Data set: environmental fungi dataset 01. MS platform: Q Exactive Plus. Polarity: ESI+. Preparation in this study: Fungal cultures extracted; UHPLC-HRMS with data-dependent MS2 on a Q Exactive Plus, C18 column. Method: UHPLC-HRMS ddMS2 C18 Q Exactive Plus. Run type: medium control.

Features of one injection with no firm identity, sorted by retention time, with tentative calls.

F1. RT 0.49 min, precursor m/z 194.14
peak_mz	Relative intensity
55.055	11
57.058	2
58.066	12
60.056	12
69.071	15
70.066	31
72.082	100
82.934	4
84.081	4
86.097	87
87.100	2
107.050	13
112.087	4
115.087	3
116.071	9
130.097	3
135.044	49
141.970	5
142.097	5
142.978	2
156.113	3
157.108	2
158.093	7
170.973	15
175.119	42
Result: Unassigned.

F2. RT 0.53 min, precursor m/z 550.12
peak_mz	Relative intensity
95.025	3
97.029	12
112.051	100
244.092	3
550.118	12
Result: No annotation.

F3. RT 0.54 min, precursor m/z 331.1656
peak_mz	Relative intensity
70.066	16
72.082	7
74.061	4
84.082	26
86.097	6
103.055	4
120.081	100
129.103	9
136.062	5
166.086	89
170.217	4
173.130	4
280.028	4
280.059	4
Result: The ion at 166.086 would be the monomer if this is a proton-bound dimer.

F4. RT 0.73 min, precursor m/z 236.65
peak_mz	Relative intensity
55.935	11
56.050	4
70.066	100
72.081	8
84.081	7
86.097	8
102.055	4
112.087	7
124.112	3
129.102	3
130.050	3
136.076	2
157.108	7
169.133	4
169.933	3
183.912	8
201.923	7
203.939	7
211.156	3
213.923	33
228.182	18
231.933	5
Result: No annotation.

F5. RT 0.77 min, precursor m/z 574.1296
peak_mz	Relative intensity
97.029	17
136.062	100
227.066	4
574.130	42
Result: Unknown.

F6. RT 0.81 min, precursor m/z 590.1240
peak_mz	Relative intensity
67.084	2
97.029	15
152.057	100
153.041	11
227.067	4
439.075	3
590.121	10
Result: Not annotated.

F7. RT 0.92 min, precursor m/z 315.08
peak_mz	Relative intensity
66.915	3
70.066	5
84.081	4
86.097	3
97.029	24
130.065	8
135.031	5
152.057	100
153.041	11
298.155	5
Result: Unassigned.

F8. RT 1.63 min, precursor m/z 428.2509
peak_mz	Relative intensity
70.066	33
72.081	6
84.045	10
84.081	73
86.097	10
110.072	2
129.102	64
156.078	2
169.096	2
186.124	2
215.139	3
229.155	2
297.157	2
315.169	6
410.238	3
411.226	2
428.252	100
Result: Unassigned.

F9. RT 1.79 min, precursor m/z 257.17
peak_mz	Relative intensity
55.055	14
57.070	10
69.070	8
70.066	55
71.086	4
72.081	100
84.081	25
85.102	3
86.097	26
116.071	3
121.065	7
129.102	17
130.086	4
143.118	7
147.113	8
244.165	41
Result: No confident match or formula.

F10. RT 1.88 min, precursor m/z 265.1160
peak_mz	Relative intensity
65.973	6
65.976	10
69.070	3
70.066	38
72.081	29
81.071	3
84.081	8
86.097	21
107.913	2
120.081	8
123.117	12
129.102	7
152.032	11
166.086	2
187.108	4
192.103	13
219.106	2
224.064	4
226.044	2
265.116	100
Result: No annotation.

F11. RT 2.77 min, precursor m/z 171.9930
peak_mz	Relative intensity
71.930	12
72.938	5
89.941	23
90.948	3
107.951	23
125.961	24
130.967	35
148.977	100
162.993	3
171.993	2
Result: Reads as inorganic or metal-containing ion.

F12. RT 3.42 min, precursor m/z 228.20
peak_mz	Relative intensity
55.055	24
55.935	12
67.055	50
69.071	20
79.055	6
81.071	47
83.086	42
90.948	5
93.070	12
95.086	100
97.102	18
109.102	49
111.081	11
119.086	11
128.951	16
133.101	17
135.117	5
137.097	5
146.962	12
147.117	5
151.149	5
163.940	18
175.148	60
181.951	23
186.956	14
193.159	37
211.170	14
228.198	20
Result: No confident match or formula.

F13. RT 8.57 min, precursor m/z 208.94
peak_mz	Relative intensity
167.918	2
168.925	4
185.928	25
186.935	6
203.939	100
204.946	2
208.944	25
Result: Reads as inorganic or metal-containing ion.
